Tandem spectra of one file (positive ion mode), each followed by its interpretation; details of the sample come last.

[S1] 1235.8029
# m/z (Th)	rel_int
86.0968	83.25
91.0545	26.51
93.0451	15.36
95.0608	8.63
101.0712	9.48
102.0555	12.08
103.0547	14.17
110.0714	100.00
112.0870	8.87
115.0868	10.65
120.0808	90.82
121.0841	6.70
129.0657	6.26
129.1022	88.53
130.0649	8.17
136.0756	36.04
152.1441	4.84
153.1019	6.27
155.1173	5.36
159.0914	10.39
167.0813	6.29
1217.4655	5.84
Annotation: Small ions: 159.0914 C10H11N2+, 130.0649 C9H8N+, 129.1022 C6H13N2O+, 129.0657 C5H9N2O2+, 120.0808 C8H10N+, 115.0868 C5H11N2O+, 112.0870 C5H10N3+, 110.0714 C5H8N3+, 103.0547 C8H7+, 102.0555 C4H8NO2+, 101.0712 C4H9N2O+, 95.0608 C5H7N2+, 93.0451 C5H5N2+, 91.0545 C7H7+, 86.0968 C5H12N+. Commonly read as 120.0808 (phenylalanine immonium), 110.0714 (histidine immonium), 91.0545 (benzyl or tropylium), though other structures fit. No formula scored well. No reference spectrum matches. It comes off at 6.0 min.

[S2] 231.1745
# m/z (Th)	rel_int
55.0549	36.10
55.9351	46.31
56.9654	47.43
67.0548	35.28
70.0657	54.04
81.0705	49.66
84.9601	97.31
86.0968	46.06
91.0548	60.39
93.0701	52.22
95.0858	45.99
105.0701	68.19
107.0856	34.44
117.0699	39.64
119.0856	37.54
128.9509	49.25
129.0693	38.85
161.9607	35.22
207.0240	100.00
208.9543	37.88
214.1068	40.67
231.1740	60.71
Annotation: Small ions: 119.0856 C9H11+, 117.0699 C9H9+, 107.0856 C8H11+, 105.0701 C8H9+, 95.0858 C7H11+, 93.0701 C7H9+, 91.0548 C7H7+, 81.0705 C6H9+, 67.0548 C5H7+, 55.0549 C4H7+. Commonly read as 91.0548 (benzyl or tropylium), though other structures fit. No formula scored well. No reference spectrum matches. It comes off at 7.5 min.

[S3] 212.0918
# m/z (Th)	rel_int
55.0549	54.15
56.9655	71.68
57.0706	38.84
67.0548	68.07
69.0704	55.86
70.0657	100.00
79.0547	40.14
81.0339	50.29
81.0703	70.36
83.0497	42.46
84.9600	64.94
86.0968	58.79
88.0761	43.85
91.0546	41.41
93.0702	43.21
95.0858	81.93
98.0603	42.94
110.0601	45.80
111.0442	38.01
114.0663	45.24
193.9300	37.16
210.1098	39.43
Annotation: Ion formula probably C10H14NO4+. A better scan would help confirm this. (p = 0.88). It comes off at 7.5 min.
Annotated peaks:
  111.0442 C6H7O2+ (loss of C4H7NO2)
  110.0601 C6H8NO+ (loss of C4H6O3)
  98.0603 C5H8NO+ (loss of C5H6O3)
  95.0858 C7H11+ (loss of C3H3NO4)
  93.0702 C7H9+ (loss of C3H5NO4)
  91.0546 C7H7+ (loss of C3H7NO4)
  88.0761 C4H10NO+ (loss of C6H4O3)
  83.0497 C5H7O+ (loss of C5H7NO3)
  81.0703 C6H9+ (loss of C4H5NO4)
  81.0339 C5H5O+ (loss of C5H9NO3)
  79.0547 C6H7+ (loss of C4H7NO4)
  70.0657 C4H8N+ (loss of C6H6O4)
  69.0704 C5H9+ (loss of C5H5NO4)
  67.0548 C5H7+ (loss of C5H7NO4)
  57.0706 C4H9+ (loss of C6H5NO4)
  55.0549 C4H7+ (loss of C6H7NO4)

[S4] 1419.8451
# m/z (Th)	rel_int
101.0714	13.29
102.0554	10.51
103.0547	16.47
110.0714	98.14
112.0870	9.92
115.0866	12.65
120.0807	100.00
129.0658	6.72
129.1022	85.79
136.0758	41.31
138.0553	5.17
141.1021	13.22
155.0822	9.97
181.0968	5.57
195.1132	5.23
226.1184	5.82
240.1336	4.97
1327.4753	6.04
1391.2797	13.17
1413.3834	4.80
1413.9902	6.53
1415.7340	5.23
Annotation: Small ions: 155.0822 C7H11N2O2+, 138.0553 C7H8NO2+, 136.0758 C8H10NO+, 129.1022 C6H13N2O+, 129.0658 C5H9N2O2+, 120.0807 C8H10N+, 115.0866 C5H11N2O+, 112.0870 C5H10N3+, 110.0714 C5H8N3+, 103.0547 C8H7+, 102.0554 C4H8NO2+, 101.0714 C4H9N2O+. Commonly read as 136.0758 (tyrosine immonium), 120.0807 (phenylalanine immonium), 110.0714 (histidine immonium), though other structures fit. No formula scored well. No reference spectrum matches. It comes off at 6.1 min.

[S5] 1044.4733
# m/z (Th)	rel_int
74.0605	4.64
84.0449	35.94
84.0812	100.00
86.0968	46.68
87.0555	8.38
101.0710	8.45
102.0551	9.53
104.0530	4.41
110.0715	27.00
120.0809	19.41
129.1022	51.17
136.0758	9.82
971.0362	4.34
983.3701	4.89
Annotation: Small ions: 136.0758 C8H10NO+, 129.1022 C6H13N2O+, 120.0809 C8H10N+, 110.0715 C5H8N3+, 102.0551 C4H8NO2+, 101.0710 C4H9N2O+, 87.0555 C3H7N2O+, 86.0968 C5H12N+, 84.0812 C5H10N+, 84.0449 C4H6NO+. Commonly read as 120.0809 (phenylalanine immonium), 110.0715 (histidine immonium), 86.0968 (leucine or isoleucine immonium), though other structures fit. No formula scored well. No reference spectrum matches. It comes off at 6.1 min.

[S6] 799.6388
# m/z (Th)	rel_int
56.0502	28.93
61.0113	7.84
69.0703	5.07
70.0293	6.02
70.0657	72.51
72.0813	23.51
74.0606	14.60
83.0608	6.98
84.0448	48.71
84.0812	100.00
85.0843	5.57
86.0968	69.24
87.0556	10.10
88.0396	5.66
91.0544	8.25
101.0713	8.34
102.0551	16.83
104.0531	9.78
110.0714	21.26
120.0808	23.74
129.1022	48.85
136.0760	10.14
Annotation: Small ions: 136.0760 C8H10NO+, 129.1022 C6H13N2O+, 120.0808 C8H10N+, 110.0714 C5H8N3+, 102.0551 C4H8NO2+, 101.0713 C4H9N2O+, 91.0544 C7H7+, 88.0396 C3H6NO2+, 87.0556 C3H7N2O+, 86.0968 C5H12N+, 84.0812 C5H10N+, 84.0448 C4H6NO+, 83.0608 C4H7N2+, 74.0606 C3H8NO+, 72.0813 C4H10N+, 70.0657 C4H8N+, 70.0293 C3H4NO+, 69.0703 C5H9+, 56.0502 C3H6N+. Commonly read as 120.0808 (phenylalanine immonium), 110.0714 (histidine immonium), 86.0968 (leucine or isoleucine immonium), though other structures fit. No formula scored well. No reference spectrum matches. It comes off at 6.1 min.

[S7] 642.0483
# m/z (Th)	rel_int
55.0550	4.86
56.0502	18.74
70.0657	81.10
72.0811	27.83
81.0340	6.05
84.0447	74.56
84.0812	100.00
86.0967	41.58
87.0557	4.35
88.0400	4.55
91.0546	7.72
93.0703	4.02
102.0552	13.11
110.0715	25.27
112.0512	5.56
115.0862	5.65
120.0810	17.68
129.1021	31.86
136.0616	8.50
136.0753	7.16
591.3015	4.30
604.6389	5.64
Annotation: Small ions: 120.0810 C8H10N+, 115.0862 C5H11N2O+, 110.0715 C5H8N3+, 102.0552 C4H8NO2+, 91.0546 C7H7+, 86.0967 C5H12N+, 84.0812 C5H10N+, 84.0447 C4H6NO+, 81.0340 C5H5O+, 72.0811 C4H10N+, 70.0657 C4H8N+, 56.0502 C3H6N+. Commonly read as 120.0810 (phenylalanine immonium), 110.0715 (histidine immonium), 86.0967 (leucine or isoleucine immonium), though other structures fit. No formula scored well. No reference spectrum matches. It comes off at 6.1 min.

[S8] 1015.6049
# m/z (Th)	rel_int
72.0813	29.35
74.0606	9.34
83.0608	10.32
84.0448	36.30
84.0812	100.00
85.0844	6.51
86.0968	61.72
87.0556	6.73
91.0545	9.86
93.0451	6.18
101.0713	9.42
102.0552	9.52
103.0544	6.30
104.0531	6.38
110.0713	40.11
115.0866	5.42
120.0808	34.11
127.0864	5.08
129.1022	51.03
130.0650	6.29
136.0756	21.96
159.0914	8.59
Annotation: Small ions: 159.0914 C10H11N2+, 136.0756 C8H10NO+, 130.0650 C9H8N+, 129.1022 C6H13N2O+, 120.0808 C8H10N+, 115.0866 C5H11N2O+, 110.0713 C5H8N3+, 103.0544 C8H7+, 102.0552 C4H8NO2+, 101.0713 C4H9N2O+, 93.0451 C5H5N2+, 91.0545 C7H7+, 87.0556 C3H7N2O+, 86.0968 C5H12N+, 84.0812 C5H10N+, 84.0448 C4H6NO+, 83.0608 C4H7N2+, 74.0606 C3H8NO+, 72.0813 C4H10N+. Commonly read as 136.0756 (tyrosine immonium), 120.0808 (phenylalanine immonium), 110.0713 (histidine immonium), though other structures fit. No formula scored well. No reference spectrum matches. It comes off at 6.1 min.

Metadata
MS platform: Q Exactive Plus
Study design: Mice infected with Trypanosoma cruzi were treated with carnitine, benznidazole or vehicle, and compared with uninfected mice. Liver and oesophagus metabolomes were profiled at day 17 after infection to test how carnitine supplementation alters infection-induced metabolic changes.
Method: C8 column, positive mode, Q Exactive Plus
Run type: blank
Title: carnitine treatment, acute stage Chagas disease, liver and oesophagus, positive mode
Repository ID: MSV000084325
